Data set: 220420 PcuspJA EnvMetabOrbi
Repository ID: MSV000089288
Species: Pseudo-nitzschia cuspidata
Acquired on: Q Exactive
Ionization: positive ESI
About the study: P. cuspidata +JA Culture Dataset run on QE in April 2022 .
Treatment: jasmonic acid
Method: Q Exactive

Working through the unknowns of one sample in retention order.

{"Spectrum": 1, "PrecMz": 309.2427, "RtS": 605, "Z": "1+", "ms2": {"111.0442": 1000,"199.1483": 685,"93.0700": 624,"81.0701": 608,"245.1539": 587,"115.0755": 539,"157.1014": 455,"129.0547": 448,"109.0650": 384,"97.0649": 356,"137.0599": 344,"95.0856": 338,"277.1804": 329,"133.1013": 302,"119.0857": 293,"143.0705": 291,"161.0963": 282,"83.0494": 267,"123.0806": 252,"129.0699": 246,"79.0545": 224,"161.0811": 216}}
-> Ion formula probably C19H33O3+. Confidence 0.87.
Fragment ions: 79.0545 C6H7+; 81.0701 C6H9+; 83.0494 C5H7O+; 93.0700 C7H9+; 95.0856 C7H11+; 97.0649 C6H9O+; 109.0650 C7H9O+; 111.0442 C6H7O2+; 115.0755 C6H11O2+; 119.0857 C9H11+; 129.0547 C6H9O3+; 129.0699 C10H9+; 137.0599 C8H9O2+; 143.0705 C7H11O3+; 157.1014 C12H13+; 161.0963 C11H13O+

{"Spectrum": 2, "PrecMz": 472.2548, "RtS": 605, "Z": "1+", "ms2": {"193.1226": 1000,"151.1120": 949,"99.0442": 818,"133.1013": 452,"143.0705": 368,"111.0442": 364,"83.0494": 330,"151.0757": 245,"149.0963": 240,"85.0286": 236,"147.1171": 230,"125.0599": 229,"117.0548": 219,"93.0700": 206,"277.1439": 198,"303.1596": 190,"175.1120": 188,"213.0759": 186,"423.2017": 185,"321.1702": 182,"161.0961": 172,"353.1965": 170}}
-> Ion formula probably C23H38NO9+. Confidence 0.84.
Fragment ions: 83.0494 C5H7O+; 85.0286 C4H5O2+; 93.0700 C7H9+; 99.0442 C5H7O2+; 111.0442 C6H7O2+; 117.0548 C5H9O3+; 125.0599 C7H9O2+; 143.0705 C7H11O3+; 147.1171 C11H15+; 149.0963 C10H13O+; 151.0757 C9H11O2+; 151.1120 C10H15O+; 161.0961 C11H13O+; 175.1120 C12H15O+; 193.1226 C12H17O2+; 213.0759 C10H13O5+; 277.1439 C16H21O4+; 321.1702 C18H25O5+; 353.1965 C19H29O6+; 423.2017 C22H31O8+ (CH7NO lost)

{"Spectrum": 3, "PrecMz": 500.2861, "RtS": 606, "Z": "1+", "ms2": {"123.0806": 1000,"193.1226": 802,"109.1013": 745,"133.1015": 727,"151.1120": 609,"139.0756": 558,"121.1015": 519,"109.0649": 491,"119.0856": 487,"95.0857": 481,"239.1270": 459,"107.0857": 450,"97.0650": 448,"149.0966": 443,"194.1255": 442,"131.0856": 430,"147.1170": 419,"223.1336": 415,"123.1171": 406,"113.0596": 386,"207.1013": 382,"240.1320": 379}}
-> Ion formula probably C25H42NO9+. Confidence 0.72.
Fragment ions: 95.0857 C7H11+; 97.0650 C6H9O+; 107.0857 C8H11+; 109.0649 C7H9O+; 109.1013 C8H13+; 113.0596 C6H9O2+; 119.0856 C9H11+; 123.1171 C9H15+; 131.0856 C10H11+; 139.0756 C8H11O2+; 147.1170 C11H15+; 149.0966 C10H13O+; 151.1120 C10H15O+; 193.1226 C12H17O2+; 207.1013 C12H15O3+; 223.1336 C13H19O3+

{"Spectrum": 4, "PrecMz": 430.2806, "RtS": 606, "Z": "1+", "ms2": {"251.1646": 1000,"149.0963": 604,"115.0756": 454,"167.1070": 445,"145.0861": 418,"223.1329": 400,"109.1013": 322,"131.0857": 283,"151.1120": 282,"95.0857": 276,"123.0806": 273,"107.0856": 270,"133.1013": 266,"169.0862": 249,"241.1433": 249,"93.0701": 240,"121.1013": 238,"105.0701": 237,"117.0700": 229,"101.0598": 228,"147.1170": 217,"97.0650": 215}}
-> Likely formula C22H36O7 ([M+NH4]+, ion C22H40NO7+). Confidence 0.81.
Fragment ions: 93.0701 C7H9+; 95.0857 C7H11+; 97.0650 C6H9O+; 101.0598 C5H9O2+; 105.0701 C8H9+; 107.0856 C8H11+; 109.1013 C8H13+; 115.0756 C6H11O2+; 117.0700 C9H9+; 131.0857 C10H11+; 145.0861 C7H13O3+; 147.1170 C11H15+; 149.0963 C10H13O+; 151.1120 C10H15O+; 167.1070 C10H15O2+; 169.0862 C9H13O3+; 223.1329 C13H19O3+; 241.1433 C13H21O4+; 251.1646 C15H23O3+

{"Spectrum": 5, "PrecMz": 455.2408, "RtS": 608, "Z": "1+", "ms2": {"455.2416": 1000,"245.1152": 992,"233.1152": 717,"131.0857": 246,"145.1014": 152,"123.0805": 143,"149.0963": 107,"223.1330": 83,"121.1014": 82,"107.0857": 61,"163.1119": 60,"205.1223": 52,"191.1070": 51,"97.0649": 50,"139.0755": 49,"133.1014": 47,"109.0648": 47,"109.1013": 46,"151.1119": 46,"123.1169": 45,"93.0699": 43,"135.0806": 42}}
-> Likely formula C25H36O6 ([M+Na]+, ion C25H36NaO6+). Confidence 0.82.
Fragment ions: 93.0699 C7H9+; 97.0649 C6H9O+; 107.0857 C8H11+; 109.0648 C7H9O+; 109.1013 C8H13+; 123.1169 C9H15+; 131.0857 C10H11+; 135.0806 C9H11O+; 139.0755 C8H11O2+; 145.1014 C11H13+; 149.0963 C10H13O+; 151.1119 C10H15O+; 163.1119 C11H15O+; 191.1070 C12H15O2+; 205.1223 C13H17O2+; 223.1330 C13H19O3+; 233.1152 C12H18NaO3+; 245.1152 C13H18NaO3+; 455.2416 C25H36NaO6+ precursor

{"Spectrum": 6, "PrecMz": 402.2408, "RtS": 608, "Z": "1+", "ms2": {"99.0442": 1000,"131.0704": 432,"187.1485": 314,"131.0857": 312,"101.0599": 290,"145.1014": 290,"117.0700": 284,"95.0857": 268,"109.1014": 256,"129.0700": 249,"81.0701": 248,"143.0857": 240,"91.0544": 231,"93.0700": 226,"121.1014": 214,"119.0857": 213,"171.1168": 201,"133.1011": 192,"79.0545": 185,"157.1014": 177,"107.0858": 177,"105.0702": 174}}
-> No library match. Formula candidates: C20H37NO5P+ 0.22. By mass alone: 171.1168 C13H15+, 157.1014 C12H13+, 145.1014 C11H13+, 143.0857 C11H11+, 131.0857 C10H11+, 131.0704 C6H11O3+, 129.0700 C10H9+, 119.0857 C9H11+, 117.0700 C9H9+, 109.1014 C8H13+, 107.0858 C8H11+, 105.0702 C8H9+, 101.0599 C5H9O2+, 99.0442 C5H7O2+, 95.0857 C7H11+, 93.0700 C7H9+, 91.0544 C7H7+, 81.0701 C6H9+, 79.0545 C6H7+. Possible markers: 91.0544 (benzyl or tropylium).

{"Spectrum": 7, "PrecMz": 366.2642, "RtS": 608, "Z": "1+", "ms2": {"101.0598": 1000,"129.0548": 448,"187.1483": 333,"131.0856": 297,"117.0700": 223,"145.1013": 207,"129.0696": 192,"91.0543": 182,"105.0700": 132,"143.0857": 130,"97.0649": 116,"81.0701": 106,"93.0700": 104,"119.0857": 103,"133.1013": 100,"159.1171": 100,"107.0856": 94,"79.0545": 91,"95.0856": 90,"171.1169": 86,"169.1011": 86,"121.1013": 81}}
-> Likely formula C21H32O4 ([M+NH4]+, ion C21H36NO4+). A better scan would help confirm this. Confidence 0.92.
Fragment ions: 79.0545 C6H7+; 81.0701 C6H9+; 91.0543 C7H7+; 93.0700 C7H9+; 95.0856 C7H11+; 97.0649 C6H9O+; 101.0598 C5H9O2+; 105.0700 C8H9+; 107.0856 C8H11+; 117.0700 C9H9+; 119.0857 C9H11+; 129.0548 C6H9O3+; 129.0696 C10H9+; 131.0856 C10H11+; 143.0857 C11H11+; 145.1013 C11H13+; 159.1171 C12H15+; 169.1011 C13H13+; 171.1169 C13H15+; 187.1483 C14H19+

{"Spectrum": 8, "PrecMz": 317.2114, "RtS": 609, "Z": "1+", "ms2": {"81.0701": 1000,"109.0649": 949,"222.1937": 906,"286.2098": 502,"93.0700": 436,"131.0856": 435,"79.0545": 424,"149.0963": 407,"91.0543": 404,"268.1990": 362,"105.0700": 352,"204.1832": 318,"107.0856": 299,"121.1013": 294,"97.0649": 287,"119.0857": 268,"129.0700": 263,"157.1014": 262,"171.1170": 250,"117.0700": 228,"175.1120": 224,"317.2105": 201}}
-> Likely formula C20H28O3 ([M+H]+, ion C20H29O3+). Confidence 0.71.
Fragment ions: 79.0545 C6H7+; 81.0701 C6H9+; 91.0543 C7H7+; 93.0700 C7H9+; 97.0649 C6H9O+; 105.0700 C8H9+; 107.0856 C8H11+; 109.0649 C7H9O+; 117.0700 C9H9+; 119.0857 C9H11+; 129.0700 C10H9+; 131.0856 C10H11+; 149.0963 C10H13O+; 157.1014 C12H13+; 171.1170 C13H15+; 175.1120 C12H15O+; 317.2105 C20H29O3+ precursor

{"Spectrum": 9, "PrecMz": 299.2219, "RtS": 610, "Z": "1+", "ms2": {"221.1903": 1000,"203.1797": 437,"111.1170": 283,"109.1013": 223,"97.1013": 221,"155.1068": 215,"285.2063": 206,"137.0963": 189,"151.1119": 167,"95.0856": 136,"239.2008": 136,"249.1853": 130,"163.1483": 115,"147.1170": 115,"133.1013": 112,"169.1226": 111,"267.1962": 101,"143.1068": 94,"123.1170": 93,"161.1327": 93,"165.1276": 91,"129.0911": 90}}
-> Tentatively the lipid FA 16:2;O2 methyl ester (C17H30O4, [M+H]+). Confidence 0.53.
Fragment ions: 95.0856 C7H11+; 97.1013 C7H13+; 109.1013 C8H13+; 111.1170 C8H15+; 123.1170 C9H15+; 129.0911 C7H13O2+; 137.0963 C9H13O+; 143.1068 C8H15O2+; 147.1170 C11H15+; 151.1119 C10H15O+; 155.1068 C9H15O2+; 161.1327 C12H17+; 163.1483 C12H19+; 165.1276 C11H17O+; 169.1226 C10H17O2+; 203.1797 C15H23+ (C2H8O4 lost); 221.1903 C15H25O+ (C2H6O3 lost); 239.2008 C15H27O2+ (C2H4O2 lost); 249.1853 C16H25O2+ (CH6O2 lost); 267.1962 C16H27O3+ (CH4O lost); 285.2063 C16H29O4+ (CH2 lost)

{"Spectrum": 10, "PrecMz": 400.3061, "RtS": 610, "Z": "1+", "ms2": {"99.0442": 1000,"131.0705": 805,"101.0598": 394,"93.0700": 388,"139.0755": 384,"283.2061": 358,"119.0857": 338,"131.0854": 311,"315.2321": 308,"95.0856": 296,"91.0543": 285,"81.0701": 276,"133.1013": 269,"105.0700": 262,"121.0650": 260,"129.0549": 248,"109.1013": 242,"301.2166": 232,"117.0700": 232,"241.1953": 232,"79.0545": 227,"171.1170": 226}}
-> Likely formula C22H38O5 ([M+NH4]+, ion C22H42NO5+). Confidence 0.82.
Fragment ions: 79.0545 C6H7+; 81.0701 C6H9+; 91.0543 C7H7+; 93.0700 C7H9+; 95.0856 C7H11+; 99.0442 C5H7O2+; 101.0598 C5H9O2+; 105.0700 C8H9+; 109.1013 C8H13+; 117.0700 C9H9+; 119.0857 C9H11+; 121.0650 C8H9O+; 129.0549 C6H9O3+; 131.0705 C6H11O3+; 131.0854 C10H11+; 139.0755 C8H11O2+; 171.1170 C13H15+; 283.2061 C20H27O+; 301.2166 C20H29O2+ (C2H13NO3 lost); 315.2321 C21H31O2+ (CH11NO3 lost)

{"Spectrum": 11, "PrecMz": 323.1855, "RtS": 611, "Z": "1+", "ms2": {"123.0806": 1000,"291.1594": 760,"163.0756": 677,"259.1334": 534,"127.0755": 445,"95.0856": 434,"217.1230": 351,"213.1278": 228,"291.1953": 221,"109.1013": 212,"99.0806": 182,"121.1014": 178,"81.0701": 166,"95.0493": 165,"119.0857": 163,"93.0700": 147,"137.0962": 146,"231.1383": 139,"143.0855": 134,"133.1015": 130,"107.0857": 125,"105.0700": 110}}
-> Likely formula C18H26O5 ([M+H]+, ion C18H27O5+). Confidence 0.83.
Fragment ions: 81.0701 C6H9+; 93.0700 C7H9+; 95.0493 C6H7O+; 95.0856 C7H11+; 99.0806 C6H11O+; 105.0700 C8H9+; 107.0857 C8H11+; 109.1013 C8H13+; 119.0857 C9H11+; 127.0755 C7H11O2+; 137.0962 C9H13O+; 143.0855 C11H11+; 163.0756 C10H11O2+; 213.1278 C15H17O+; 217.1230 C14H17O2+; 231.1383 C15H19O2+ (C3H8O3 lost); 259.1334 C16H19O3+ (C2H8O2 lost); 291.1594 C17H23O4+ (CH4O lost)
Chance of each structure for C18H26O5 [M+H]+: CCC=CC=CC1(C)OC(CC(C)OC)=C(C(=O)OCC)C1=O, p=0.06; dimethyl 5-(4-hydroxyphenyl)-5-methylnonanedioate, COC(=O)CCCC(C)(CCCC(=O)OC)c1ccc(O)cc1, p=0.06; something else, p=0.88

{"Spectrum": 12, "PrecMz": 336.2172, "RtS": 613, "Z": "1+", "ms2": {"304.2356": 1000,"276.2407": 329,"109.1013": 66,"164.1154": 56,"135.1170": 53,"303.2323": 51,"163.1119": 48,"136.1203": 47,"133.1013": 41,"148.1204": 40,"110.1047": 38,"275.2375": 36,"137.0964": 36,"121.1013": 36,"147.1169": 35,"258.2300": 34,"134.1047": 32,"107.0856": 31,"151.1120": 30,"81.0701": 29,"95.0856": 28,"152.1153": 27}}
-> Ion formula C19H30NO4+; adduct and structure open. Another ion of the same compound would help confirm this. Much of the strong signal is not assigned to this ion.

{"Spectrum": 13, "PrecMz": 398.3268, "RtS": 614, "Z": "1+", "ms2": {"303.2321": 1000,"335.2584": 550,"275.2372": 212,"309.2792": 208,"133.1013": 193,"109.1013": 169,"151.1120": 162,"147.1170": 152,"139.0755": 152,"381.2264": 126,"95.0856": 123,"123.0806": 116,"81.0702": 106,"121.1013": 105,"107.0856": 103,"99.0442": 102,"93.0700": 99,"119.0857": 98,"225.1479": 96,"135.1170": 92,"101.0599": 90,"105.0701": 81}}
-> Likely formula C23H40O4 ([M+NH4]+, ion C23H44NO4+). Confidence 0.82.
Fragment ions: 81.0702 C6H9+; 93.0700 C7H9+; 95.0856 C7H11+; 99.0442 C5H7O2+; 101.0599 C5H9O2+; 105.0701 C8H9+; 107.0856 C8H11+; 109.1013 C8H13+; 119.0857 C9H11+; 135.1170 C10H15+; 139.0755 C8H11O2+; 147.1170 C11H15+; 151.1120 C10H15O+; 225.1479 C13H21O3+; 303.2321 C20H31O2+ (C3H13NO2 lost); 309.2792 C20H37O2+ (C3H7NO2 lost); 335.2584 C21H35O3+ (C2H9NO lost)

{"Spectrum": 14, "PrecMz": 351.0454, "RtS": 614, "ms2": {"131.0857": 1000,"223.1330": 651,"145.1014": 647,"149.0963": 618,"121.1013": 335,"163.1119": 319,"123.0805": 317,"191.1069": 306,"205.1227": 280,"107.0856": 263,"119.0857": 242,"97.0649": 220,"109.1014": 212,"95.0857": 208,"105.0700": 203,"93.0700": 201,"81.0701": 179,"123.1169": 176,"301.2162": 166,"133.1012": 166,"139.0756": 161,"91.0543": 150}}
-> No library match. No confident formula. By mass alone: 149.0963 C10H13O+, 145.1014 C11H13+, 139.0756 C8H11O2+, 131.0857 C10H11+, 123.1169 C9H15+, 119.0857 C9H11+, 109.1014 C8H13+, 107.0856 C8H11+, 105.0700 C8H9+, 97.0649 C6H9O+, 95.0857 C7H11+, 93.0700 C7H9+, 91.0543 C7H7+, 81.0701 C6H9+.

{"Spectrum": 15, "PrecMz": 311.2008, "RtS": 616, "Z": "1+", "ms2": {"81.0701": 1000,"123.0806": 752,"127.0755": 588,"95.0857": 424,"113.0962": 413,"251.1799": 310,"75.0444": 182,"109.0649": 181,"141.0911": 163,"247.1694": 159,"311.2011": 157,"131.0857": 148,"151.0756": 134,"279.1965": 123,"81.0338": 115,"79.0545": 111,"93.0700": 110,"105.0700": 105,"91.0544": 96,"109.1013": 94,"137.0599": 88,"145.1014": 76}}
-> Ion formula probably C21H27O2+. Confidence 0.90.
Fragment ions: 75.0444 C3H7O2+; 79.0545 C6H7+; 81.0338 C5H5O+; 81.0701 C6H9+; 91.0544 C7H7+; 93.0700 C7H9+; 95.0857 C7H11+; 105.0700 C8H9+; 109.0649 C7H9O+; 109.1013 C8H13+; 113.0962 C7H13O+; 127.0755 C7H11O2+; 131.0857 C10H11+; 137.0599 C8H9O2+; 141.0911 C8H13O2+; 145.1014 C11H13+; 151.0756 C9H11O2+; 247.1694 C16H23O2+ (C5H4 lost); 251.1799 C19H23+ (C2H4O2 lost); 311.2011 C21H27O2+ precursor
